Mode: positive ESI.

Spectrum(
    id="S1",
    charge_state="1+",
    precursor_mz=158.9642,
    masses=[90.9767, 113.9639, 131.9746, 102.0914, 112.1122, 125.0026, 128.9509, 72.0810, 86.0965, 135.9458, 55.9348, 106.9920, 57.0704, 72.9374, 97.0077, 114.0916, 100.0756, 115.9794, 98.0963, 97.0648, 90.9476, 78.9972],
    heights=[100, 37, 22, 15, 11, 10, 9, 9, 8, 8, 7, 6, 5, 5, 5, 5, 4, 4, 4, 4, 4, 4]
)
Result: Likely inorganic or metal-containing ion. A better scan would help confirm this. Confidence 0.78. It comes off at 5.0 min.

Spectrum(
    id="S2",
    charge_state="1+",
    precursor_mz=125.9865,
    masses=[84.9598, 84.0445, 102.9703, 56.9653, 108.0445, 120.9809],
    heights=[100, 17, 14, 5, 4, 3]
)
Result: Probably not a sample metabolite as such: calcium adduct ion, CaC3H4NO2+. Confidence 0.65. It comes off at 5.1 min.

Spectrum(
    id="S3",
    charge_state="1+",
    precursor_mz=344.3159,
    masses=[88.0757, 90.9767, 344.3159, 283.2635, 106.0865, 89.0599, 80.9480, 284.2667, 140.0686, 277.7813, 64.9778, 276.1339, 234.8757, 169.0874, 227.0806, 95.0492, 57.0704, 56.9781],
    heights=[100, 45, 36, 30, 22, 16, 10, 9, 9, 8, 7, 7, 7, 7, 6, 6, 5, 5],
    label=["C4H10NO+", "", "precursor", "C18H35O2+ loss of C2H7NO", "C4H12NO2+", "", "", "", "", "", "", "", "", "", "", "C6H7O+", "C4H9+", ""]
)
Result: Tentatively N,N-bis(2-hydroxyethyl)hexadecanamide, CCCCCCCCCCCCCCCC(=O)N(CCO)CCO or a related isomer (C20H41NO3, [M+H]+). Likely class: Fatty Acyls. Confidence 0.55. It comes off at 5.3 min.
Ranked candidates for C20H41NO3 [M+H]+: N,N-bis(2-hydroxyethyl)hexadecanamide, CCCCCCCCCCCCCCCC(=O)N(CCO)CCO (55%) | 2-(2-hydroxyethylamino)ethyl hexadecanoate, CCCCCCCCCCCCCCCC(=O)OCCNCCO (in silico) (5%) | something else (40%)

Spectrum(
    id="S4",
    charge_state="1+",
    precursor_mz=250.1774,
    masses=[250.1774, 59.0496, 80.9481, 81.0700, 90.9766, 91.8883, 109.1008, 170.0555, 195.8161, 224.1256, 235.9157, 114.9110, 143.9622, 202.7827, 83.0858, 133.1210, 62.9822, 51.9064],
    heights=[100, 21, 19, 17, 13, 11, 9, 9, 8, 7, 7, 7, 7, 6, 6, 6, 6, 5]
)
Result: Composition C13H25NNaO2+; not identified further. This ion alone may not settle the call. It comes off at 4.8 min.

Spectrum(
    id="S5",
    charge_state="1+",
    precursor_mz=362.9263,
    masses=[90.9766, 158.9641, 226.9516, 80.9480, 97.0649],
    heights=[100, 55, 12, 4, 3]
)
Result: Probably not a sample metabolite as such: salt cluster ion, C5H5O10Na6+. Confidence 0.94. It comes off at 5.2 min.

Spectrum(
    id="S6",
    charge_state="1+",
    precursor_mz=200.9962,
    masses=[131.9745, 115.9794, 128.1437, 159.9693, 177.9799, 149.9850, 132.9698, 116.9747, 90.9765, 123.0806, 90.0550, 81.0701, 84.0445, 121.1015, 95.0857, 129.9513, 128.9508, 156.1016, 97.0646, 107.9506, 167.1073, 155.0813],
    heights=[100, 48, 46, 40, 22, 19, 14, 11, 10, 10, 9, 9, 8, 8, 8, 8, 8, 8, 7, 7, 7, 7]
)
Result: Likely inorganic or metal-containing ion. Confidence 0.80. It comes off at 5.2 min.

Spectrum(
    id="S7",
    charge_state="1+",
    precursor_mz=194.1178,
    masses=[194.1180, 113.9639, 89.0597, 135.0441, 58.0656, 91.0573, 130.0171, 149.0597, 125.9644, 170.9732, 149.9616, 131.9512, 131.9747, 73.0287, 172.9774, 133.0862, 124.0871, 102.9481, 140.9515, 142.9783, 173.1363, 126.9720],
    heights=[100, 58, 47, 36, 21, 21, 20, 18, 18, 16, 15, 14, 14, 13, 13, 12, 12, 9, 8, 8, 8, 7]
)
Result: Ion C11H16NO2+, likely [M+H]+ of C11H15NO2; structure open. It comes off at 5.1 min.

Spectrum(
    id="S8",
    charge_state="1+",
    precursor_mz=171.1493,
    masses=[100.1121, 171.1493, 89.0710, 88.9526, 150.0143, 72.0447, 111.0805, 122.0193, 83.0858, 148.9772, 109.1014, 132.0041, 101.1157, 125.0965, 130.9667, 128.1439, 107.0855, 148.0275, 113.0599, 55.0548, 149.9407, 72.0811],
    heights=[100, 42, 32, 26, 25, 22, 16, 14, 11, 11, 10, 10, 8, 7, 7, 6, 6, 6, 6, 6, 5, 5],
    label=["C6H14N+ loss of C3H5NO", "precursor", "C3H9N2O+ loss of C6H10", "", "", "C3H6NO+ loss of C6H13N", "C7H11O+ loss of C2H8N2", "", "C6H11+ loss of C3H8N2O", "", "C8H13+ loss of CH6N2O", "", "", "C8H13O+ loss of CH6N2", "", "C8H18N+ loss of HNCO", "C8H11+ loss of CH8N2O", "", "", "C4H7+ loss of C5H12N2O", "", "C4H10N+ loss of C5H9NO"]
)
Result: Ion C9H19N2O+, likely [M+H]+ of C9H18N2O; structure open. Confidence 0.83. It comes off at 5.0 min.

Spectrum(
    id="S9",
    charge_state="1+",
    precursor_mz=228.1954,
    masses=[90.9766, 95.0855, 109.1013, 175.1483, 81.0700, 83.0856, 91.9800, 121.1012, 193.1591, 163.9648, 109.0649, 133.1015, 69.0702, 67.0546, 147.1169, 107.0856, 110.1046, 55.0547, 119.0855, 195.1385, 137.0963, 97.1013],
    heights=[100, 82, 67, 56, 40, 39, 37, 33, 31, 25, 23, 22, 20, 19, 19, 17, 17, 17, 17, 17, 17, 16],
    label=["", "C7H11+ loss of C6H15NO2", "C8H13+ loss of C5H13NO2", "C13H19+ loss of 2 H2O + NH3", "C6H9+ loss of C7H17NO2", "C6H11+ loss of C7H15NO2", "", "C9H13+ loss of C4H13NO2", "C13H21O+ loss of H2O + NH3", "", "C7H9O+ loss of C6H17NO", "C10H13+ loss of C3H13NO2", "C5H9+ loss of C8H17NO2", "C5H7+ loss of C8H19NO2", "C11H15+ loss of C2H11NO2", "C8H11+ loss of C5H15NO2", "", "C4H7+ loss of C9H19NO2", "C9H11+ loss of C4H15NO2", "", "", "C7H13+ loss of C6H13NO2"]
)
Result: Composition C13H26NO2+; not identified further. Confidence 1.00. It comes off at 5.1 min.

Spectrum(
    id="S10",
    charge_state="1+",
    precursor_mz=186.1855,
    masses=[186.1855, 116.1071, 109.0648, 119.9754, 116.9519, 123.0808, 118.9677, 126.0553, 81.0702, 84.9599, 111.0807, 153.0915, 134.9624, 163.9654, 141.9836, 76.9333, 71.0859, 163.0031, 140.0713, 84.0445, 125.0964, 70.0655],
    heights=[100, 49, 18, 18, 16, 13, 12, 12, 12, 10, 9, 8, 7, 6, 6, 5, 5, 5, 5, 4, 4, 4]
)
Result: Ion C11H24NO+, likely [M+H]+ of C11H23NO; structure open. It comes off at 4.8 min.

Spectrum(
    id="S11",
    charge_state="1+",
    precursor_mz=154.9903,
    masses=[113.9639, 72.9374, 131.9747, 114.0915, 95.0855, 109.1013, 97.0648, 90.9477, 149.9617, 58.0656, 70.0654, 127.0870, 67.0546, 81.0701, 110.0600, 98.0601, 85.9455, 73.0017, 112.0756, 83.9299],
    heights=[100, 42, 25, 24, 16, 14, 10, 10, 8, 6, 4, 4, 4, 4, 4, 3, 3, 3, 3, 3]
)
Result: Probably not a sample metabolite as such: iron adduct ion, FeC4H7N2O+. Confidence 0.96. It comes off at 4.9 min.

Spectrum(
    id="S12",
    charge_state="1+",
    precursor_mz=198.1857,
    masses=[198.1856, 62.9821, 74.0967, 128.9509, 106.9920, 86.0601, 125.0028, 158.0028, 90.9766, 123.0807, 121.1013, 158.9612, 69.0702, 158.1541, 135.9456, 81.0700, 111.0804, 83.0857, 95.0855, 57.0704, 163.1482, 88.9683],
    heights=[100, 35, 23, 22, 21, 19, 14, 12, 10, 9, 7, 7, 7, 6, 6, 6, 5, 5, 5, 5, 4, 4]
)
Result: Composition C12H24NO+; not identified further. A better scan would help confirm this. It comes off at 4.8 min.

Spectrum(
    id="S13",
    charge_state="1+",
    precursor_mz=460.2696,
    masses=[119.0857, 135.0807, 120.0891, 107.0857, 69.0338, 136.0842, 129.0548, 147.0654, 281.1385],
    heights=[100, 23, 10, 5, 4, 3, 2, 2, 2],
    label=["C9H11+", "C9H11O+", "", "C8H11+", "", "", "", "", ""]
)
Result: Tentative composition C26H38NO6+. A better scan would help confirm this. Confidence 0.70. It comes off at 4.8 min.

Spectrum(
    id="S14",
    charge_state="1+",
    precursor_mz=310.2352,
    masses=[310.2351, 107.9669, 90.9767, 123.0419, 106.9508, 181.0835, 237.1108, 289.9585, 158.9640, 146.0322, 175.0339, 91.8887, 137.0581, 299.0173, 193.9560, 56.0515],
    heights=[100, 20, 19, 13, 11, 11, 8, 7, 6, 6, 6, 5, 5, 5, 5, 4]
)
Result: Composition C16H33NNaO3+; not identified further. This ion alone may not settle the call. It comes off at 4.8 min.

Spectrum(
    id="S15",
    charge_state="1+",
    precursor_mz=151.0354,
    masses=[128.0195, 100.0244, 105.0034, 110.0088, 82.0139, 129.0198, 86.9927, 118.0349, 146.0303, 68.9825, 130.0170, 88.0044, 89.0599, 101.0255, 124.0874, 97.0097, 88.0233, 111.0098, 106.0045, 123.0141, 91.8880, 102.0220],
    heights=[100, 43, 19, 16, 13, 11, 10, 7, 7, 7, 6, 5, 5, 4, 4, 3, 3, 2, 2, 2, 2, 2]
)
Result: Probably not a sample metabolite as such: magnesium adduct ion, MgC5H7N2O2+. Confidence 0.79. It comes off at 5.3 min.

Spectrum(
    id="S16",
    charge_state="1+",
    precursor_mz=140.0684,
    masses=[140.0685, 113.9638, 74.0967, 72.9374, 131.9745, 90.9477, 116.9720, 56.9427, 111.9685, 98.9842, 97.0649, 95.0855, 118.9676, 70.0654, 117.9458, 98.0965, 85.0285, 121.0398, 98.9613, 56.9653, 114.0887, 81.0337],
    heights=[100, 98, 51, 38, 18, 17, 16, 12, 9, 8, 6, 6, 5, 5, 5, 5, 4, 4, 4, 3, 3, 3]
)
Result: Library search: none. No formula scored well. Small ions: 70.0654 C4H8N+. It comes off at 5.3 min.

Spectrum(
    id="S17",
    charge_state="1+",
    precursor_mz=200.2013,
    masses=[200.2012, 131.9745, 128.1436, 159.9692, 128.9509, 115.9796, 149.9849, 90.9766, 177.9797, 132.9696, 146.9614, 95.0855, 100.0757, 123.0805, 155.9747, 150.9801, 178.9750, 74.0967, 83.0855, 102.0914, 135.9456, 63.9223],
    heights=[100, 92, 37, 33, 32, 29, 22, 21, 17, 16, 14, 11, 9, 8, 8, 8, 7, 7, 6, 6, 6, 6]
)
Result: Composition C12H26NO+; not identified further. A better scan would help confirm this. Some main peaks are unassigned, so the spectrum may be mixed. It comes off at 5.2 min.

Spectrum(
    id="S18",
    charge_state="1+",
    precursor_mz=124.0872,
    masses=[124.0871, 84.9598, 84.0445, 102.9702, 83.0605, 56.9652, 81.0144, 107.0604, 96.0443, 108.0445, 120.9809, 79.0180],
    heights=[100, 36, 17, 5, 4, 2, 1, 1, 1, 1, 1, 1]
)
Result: Tentative composition C6H10N3+. This spectrum alone may not be enough to confirm it. It comes off at 5.1 min.

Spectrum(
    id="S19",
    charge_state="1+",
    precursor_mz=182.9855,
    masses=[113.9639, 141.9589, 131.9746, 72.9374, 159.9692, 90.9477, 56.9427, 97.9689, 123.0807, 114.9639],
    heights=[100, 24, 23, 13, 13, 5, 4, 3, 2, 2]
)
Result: Likely inorganic or metal-containing ion. Confidence 0.80. It comes off at 4.9 min.

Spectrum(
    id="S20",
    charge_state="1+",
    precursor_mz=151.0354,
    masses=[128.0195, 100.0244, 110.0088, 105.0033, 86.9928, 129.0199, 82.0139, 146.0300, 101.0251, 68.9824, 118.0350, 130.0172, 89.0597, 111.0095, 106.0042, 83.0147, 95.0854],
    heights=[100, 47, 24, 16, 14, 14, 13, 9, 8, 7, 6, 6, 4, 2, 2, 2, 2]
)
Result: Probably not a sample metabolite as such: magnesium adduct ion, MgC5H7N2O2+. Confidence 0.79. It comes off at 4.9 min.

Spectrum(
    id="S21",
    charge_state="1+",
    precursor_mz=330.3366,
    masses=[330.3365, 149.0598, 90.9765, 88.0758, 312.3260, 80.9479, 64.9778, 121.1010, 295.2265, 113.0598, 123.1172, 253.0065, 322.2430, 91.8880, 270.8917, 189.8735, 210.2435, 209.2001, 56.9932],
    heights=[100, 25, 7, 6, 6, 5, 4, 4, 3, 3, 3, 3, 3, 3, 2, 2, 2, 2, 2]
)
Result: Tentative composition C20H44NO2+. It comes off at 5.1 min.

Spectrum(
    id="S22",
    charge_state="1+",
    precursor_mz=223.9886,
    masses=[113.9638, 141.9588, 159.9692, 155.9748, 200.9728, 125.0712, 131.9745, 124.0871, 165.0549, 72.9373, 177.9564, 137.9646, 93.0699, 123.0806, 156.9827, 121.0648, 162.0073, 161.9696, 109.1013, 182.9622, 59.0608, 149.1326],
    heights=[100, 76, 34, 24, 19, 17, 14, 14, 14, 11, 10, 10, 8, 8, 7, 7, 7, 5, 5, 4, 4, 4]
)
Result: Likely inorganic or metal-containing ion. Confidence 0.80. It comes off at 5.0 min.

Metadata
Run details: a blank or control run
